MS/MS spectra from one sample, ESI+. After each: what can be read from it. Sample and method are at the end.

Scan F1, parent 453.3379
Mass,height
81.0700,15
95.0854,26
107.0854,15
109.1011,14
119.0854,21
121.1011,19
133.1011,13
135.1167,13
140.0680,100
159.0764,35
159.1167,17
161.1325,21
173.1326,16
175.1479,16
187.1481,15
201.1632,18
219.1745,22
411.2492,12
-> Composition C30H45O3+; not identified further. tR 291 s.

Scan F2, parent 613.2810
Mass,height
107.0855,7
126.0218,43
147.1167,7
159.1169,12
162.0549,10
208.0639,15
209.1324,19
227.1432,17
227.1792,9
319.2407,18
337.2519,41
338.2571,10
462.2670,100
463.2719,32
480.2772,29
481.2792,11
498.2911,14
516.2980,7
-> [M+NH4]+ of C26H45NO10S2; a weak lead is 3-Sulfocholyltaurine, CC(CCC(=O)NCCS(=O)(=O)O)C1CCC2C3C(O)CC4CC(OS(=O)(=O)O)CCC4(C)C3CC(O)C12C or something close to it. Likely class: Steroids and steroid derivatives. tR 255 s.
Chance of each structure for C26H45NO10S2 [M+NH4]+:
- 3-Sulfocholyltaurine, CC(CCC(=O)NCCS(=O)(=O)O)C1CCC2C3C(O)CC4CC(OS(=O)(=O)O)CCC4(C)C3CC(O)C12C, p=0.24
- CC(CCC(=O)NCCS(=O)(=O)O)C1CCC2C3C(OS(=O)(=O)O)CC4CC(O)CCC4(C)C3CC(O)C12C, p=0.14
- CC(CCC(=O)NCCS(=O)(=O)O)C1CCC2C3C(O)CC4CC(O)CCC4(C)C3CC(OS(=O)(=O)O)C12C (in silico), p=0.03
- none of these, p=0.59

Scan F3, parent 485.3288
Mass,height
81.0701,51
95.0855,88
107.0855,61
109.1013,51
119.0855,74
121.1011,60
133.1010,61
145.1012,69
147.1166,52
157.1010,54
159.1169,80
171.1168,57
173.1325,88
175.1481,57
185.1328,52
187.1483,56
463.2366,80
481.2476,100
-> Best ion formula, uncertain: C30H45O5+. tR 239 s.

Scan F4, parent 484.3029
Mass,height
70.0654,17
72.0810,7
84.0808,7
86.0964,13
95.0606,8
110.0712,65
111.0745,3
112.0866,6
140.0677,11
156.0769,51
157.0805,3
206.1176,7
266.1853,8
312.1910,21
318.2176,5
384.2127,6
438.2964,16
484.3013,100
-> Losses from the precursor: CH2O2 to 438.2964. Best ion formula, uncertain: C24H42N3O7+. tR 169 s.

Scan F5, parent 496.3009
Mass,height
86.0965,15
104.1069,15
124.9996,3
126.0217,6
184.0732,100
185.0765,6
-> Probably PC 15:0, C23H46NO8P, as [M+H]+. tR 196 s.

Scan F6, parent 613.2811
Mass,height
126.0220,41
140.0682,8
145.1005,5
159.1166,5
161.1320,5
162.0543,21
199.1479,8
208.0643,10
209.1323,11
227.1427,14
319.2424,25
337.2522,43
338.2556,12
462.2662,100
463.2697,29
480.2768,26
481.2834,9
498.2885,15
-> [M+NH4]+ of C26H45NO10S2; a weak lead is 3-Sulfocholyltaurine, CC(CCC(=O)NCCS(=O)(=O)O)C1CCC2C3C(O)CC4CC(OS(=O)(=O)O)CCC4(C)C3CC(O)C12C or something close to it. Likely class: Steroids and steroid derivatives. tR 278 s.
Chance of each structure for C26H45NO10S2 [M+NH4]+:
- 3-Sulfocholyltaurine, CC(CCC(=O)NCCS(=O)(=O)O)C1CCC2C3C(O)CC4CC(OS(=O)(=O)O)CCC4(C)C3CC(O)C12C, p=0.23
- CC(CCC(=O)NCCS(=O)(=O)O)C1CCC2C3C(OS(=O)(=O)O)CC4CC(O)CCC4(C)C3CC(O)C12C, p=0.14
- CC(CCC(=O)NCCS(=O)(=O)O)C1CCC2C3C(O)CC4CC(O)CCC4(C)C3CC(OS(=O)(=O)O)C12C (in silico), p=0.03
- none of these, p=0.60

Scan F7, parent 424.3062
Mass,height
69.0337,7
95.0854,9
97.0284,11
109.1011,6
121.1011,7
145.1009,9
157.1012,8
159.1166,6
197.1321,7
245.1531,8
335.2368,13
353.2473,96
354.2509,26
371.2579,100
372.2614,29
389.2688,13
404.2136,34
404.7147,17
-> Losses from the precursor: H2O + NH3 to 389.2688. Ion C24H42NO5+, likely [M+NH4]+ of C24H38O5; structure open. This scan alone may not settle the call. tR 250 s.
Chance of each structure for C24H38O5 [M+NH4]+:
- 3beta,7alpha,12alpha-Trihydroxychol-5-en-24-oic Acid, CC(CCC(=O)O)C1CCC2C3C(O)C=C4CC(O)CCC4(C)C3CC(O)C12C, p=0.12
- CC(CCC(=O)O)C1CCC2C3CCC4CC(O)CC(=O)C4(C)C3CC(O)C12C, p=0.03
- none of these, p=0.85

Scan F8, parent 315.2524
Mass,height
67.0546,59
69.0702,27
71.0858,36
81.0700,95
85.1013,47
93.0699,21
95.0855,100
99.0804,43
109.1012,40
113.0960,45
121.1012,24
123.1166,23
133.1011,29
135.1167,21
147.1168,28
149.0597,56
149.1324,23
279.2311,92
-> Losses from the precursor: 2 H2O to 279.2311. Ion C18H35O4+, likely [M+H]+ of C18H34O4; structure open. Likely class: Fatty Acyls. tR 291 s.

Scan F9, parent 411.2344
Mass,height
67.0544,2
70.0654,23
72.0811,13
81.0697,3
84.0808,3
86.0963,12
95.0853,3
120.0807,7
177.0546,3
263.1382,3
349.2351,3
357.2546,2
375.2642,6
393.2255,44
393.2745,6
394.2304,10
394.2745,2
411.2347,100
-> Losses from the precursor: H2O to 393.2255. By mass alone: 120.0807 C8H10N+, 95.0853 C7H11+, 86.0963 C5H12N+, 84.0808 C5H10N+, 81.0697 C6H9+, 72.0811 C4H10N+, 70.0654 C4H8N+, 67.0544 C5H7+. tR 178 s.

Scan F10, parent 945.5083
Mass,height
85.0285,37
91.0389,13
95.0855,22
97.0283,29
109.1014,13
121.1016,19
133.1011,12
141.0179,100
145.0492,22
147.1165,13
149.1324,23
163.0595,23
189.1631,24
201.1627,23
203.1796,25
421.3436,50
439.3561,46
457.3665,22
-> Ion C47H77O19+, likely [M+H]+ of C47H76O19; structure open. tR 182 s.
Chance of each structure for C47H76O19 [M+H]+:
- Kudzusaponin SA2, CC1(C)CC2C3=CCC4C5(C)CCC(OC6OC(C(=O)O)C(O)C(O)C6OC6OC(CO)C(O)C(O)C6O)C(C)(CO)C5CCC4(C)C3(C)CCC2(C)C(OC2OCC(O)C(O)C2O)C1O, p=0.15
- none of these, p=0.85

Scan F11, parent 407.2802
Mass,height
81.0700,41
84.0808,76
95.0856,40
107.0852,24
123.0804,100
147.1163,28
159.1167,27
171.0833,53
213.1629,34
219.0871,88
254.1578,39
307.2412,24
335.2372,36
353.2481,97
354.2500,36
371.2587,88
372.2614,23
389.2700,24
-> Losses from the precursor: H2O to 389.2700, 2 H2O to 371.2587, 3 H2O to 353.2481. By mass alone: 159.1167 C12H15+, 147.1163 C11H15+, 107.0852 C8H11+, 95.0856 C7H11+, 84.0808 C5H10N+, 81.0700 C6H9+. tR 214 s.

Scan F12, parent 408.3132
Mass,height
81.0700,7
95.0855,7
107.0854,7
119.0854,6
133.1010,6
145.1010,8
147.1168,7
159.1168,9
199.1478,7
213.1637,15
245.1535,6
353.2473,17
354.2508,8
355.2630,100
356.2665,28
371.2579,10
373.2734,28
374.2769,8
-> By mass alone: 159.1168 C12H15+, 147.1168 C11H15+, 145.1010 C11H13+, 133.1010 C10H13+, 119.0854 C9H11+, 107.0854 C8H11+, 95.0855 C7H11+, 81.0700 C6H9+. tR 245 s.

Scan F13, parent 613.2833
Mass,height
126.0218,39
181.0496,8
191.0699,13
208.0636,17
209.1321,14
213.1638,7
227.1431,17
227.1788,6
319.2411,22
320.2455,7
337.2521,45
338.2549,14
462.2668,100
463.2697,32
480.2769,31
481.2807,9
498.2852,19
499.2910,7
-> [M+NH4]+ of C26H45NO10S2; a weak lead is 3-Sulfocholyltaurine, CC(CCC(=O)NCCS(=O)(=O)O)C1CCC2C3C(O)CC4CC(OS(=O)(=O)O)CCC4(C)C3CC(O)C12C or something close to it. Likely class: Steroids and steroid derivatives. tR 222 s.
Chance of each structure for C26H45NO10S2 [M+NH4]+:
- 3-Sulfocholyltaurine, CC(CCC(=O)NCCS(=O)(=O)O)C1CCC2C3C(O)CC4CC(OS(=O)(=O)O)CCC4(C)C3CC(O)C12C, p=0.24
- CC(CCC(=O)NCCS(=O)(=O)O)C1CCC2C3C(OS(=O)(=O)O)CC4CC(O)CCC4(C)C3CC(O)C12C, p=0.14
- CC(CCC(=O)NCCS(=O)(=O)O)C1CCC2C3C(O)CC4CC(O)CCC4(C)C3CC(OS(=O)(=O)O)C12C (in silico), p=0.03
- none of these, p=0.59

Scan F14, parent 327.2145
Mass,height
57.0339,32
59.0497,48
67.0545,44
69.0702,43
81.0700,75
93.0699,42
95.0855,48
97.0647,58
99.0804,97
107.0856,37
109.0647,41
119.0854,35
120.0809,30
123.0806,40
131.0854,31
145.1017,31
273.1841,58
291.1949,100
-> Losses from the precursor: 2 H2O to 291.1949, 3 H2O to 273.1841. By mass alone: 123.0806 C8H11O+, 107.0856 C8H11+, 95.0855 C7H11+, 93.0699 C7H9+, 81.0700 C6H9+, 69.0702 C5H9+, 67.0545 C5H7+, 59.0497 C3H7O+. tR 177 s.

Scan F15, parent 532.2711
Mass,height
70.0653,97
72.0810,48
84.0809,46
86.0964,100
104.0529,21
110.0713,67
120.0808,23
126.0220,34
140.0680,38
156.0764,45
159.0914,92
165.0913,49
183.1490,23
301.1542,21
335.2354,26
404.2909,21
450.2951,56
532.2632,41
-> By mass alone: 159.0914 C10H11N2+, 156.0764 C6H10N3O2+, 120.0808 C8H10N+, 86.0964 C5H12N+, 84.0809 C5H10N+, 72.0810 C4H10N+, 70.0653 C4H8N+. tR 172 s.

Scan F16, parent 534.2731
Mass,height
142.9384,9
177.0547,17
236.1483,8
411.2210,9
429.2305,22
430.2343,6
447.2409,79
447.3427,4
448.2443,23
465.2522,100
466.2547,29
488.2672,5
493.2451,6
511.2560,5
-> Formula candidates: C25H44NO9S+ 0.29. tR 236 s.

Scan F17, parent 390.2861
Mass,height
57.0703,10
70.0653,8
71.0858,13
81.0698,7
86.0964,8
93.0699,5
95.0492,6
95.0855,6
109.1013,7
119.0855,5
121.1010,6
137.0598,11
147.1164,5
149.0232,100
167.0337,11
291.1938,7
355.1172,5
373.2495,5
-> Best ion formula, uncertain: C20H40NO6+. This scan alone may not settle the call. tR 180 s.

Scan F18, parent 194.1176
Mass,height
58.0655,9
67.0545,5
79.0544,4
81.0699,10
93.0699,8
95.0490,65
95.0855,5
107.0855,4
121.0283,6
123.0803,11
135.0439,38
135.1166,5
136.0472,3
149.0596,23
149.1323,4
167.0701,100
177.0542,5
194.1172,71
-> Losses from the precursor: C2H7N to 149.0596, C3H9N to 135.0439. Composition C11H16NO2+; not identified further. tR 292 s.

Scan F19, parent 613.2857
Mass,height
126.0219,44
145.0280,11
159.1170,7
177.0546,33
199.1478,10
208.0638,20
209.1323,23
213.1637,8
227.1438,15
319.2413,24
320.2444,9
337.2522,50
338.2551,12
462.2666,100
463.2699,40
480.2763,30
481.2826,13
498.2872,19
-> [M+NH4]+ of C26H45NO10S2; a weak lead is 3-Sulfocholyltaurine, CC(CCC(=O)NCCS(=O)(=O)O)C1CCC2C3C(O)CC4CC(OS(=O)(=O)O)CCC4(C)C3CC(O)C12C or something close to it. Likely class: Steroids and steroid derivatives. tR 244 s.
Chance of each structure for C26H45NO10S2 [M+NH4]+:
- 3-Sulfocholyltaurine, CC(CCC(=O)NCCS(=O)(=O)O)C1CCC2C3C(O)CC4CC(OS(=O)(=O)O)CCC4(C)C3CC(O)C12C, p=0.23
- CC(CCC(=O)NCCS(=O)(=O)O)C1CCC2C3C(OS(=O)(=O)O)CC4CC(O)CCC4(C)C3CC(O)C12C, p=0.14
- CC(CCC(=O)NCCS(=O)(=O)O)C1CCC2C3C(O)CC4CC(O)CCC4(C)C3CC(OS(=O)(=O)O)C12C (in silico), p=0.03
- none of these, p=0.60

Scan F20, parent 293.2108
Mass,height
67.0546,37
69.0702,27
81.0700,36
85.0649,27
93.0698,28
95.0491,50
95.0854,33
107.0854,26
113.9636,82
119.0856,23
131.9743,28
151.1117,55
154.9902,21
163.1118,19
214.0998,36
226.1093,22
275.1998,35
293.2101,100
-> Losses from the precursor: H2O to 275.1998. Composition C18H29O3+; not identified further. Possibly formed in the source. tR 242 s.

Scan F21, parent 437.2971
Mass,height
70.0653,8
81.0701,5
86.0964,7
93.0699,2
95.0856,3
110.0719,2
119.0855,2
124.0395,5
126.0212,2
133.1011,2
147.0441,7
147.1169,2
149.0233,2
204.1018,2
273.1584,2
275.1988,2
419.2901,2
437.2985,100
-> Best ion formula, uncertain: C24H41N2O5+. This scan alone may not settle the call. tR 192 s.

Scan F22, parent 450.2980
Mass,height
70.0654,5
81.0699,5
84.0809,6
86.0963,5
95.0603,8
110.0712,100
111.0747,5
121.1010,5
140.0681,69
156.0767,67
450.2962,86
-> Best ion formula, uncertain: C24H40N3O5+. This scan alone may not settle the call. tR 190 s.

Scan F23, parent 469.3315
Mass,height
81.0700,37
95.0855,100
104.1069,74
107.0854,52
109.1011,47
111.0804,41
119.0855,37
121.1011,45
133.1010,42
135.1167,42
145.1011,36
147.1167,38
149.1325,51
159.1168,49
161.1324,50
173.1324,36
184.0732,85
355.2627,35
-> By mass alone: 161.1324 C12H17+, 159.1168 C12H15+, 149.1325 C11H17+, 121.1011 C9H13+, 109.1011 C8H13+, 107.0854 C8H11+, 104.1069 C5H14NO+, 95.0855 C7H11+. tR 292 s.

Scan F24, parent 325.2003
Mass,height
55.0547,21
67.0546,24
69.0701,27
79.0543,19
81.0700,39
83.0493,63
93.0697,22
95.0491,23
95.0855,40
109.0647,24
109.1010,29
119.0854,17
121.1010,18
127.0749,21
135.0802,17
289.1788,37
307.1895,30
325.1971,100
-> Losses from the precursor: H2O to 307.1895, 2 H2O to 289.1788. By mass alone: 109.1010 C8H13+, 95.0855 C7H11+, 93.0697 C7H9+, 83.0493 C5H7O+, 81.0700 C6H9+, 69.0701 C5H9+, 67.0546 C5H7+, 55.0547 C4H7+. tR 196 s.

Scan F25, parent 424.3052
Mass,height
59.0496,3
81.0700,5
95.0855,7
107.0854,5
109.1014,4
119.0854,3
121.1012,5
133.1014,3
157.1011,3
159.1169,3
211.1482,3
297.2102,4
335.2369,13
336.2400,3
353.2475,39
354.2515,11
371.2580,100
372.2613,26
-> [M+NH4]+ of C24H38O5; probably 3-Dehydrocholic acid, CC(CCC(=O)O)C1CCC2C3C(O)CC4CC(=O)CCC4(C)C3CC(O)C12C or a near isomer. Likely class: Steroids and steroid derivatives. tR 219 s.
Chance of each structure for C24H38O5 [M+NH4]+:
- 3-Dehydrocholic acid, CC(CCC(=O)O)C1CCC2C3C(O)CC4CC(=O)CCC4(C)C3CC(O)C12C, p=0.39
- none of these, p=0.61

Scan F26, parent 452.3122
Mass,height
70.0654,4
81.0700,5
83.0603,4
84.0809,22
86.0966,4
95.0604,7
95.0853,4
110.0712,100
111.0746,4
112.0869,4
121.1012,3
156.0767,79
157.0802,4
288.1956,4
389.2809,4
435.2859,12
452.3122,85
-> Losses from the precursor: NH3 to 435.2859. Ion C24H42N3O5+, likely [M+H]+ of C24H41N3O5; structure open. This scan alone may not settle the call. tR 193 s.

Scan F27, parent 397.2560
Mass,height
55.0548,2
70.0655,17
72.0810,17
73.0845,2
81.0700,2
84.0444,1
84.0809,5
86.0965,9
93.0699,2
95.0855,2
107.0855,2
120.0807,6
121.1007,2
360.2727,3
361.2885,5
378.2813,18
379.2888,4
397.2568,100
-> By mass alone: 120.0807 C8H10N+, 107.0855 C8H11+, 93.0699 C7H9+, 86.0965 C5H12N+, 84.0809 C5H10N+, 81.0700 C6H9+, 72.0810 C4H10N+, 70.0655 C4H8N+. tR 169 s.

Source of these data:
Source: Mus musculus
Mass spectrometer: Q Exactive
Run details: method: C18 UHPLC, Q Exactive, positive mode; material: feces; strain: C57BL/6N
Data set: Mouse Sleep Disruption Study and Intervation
Tags: Sleep Disruption
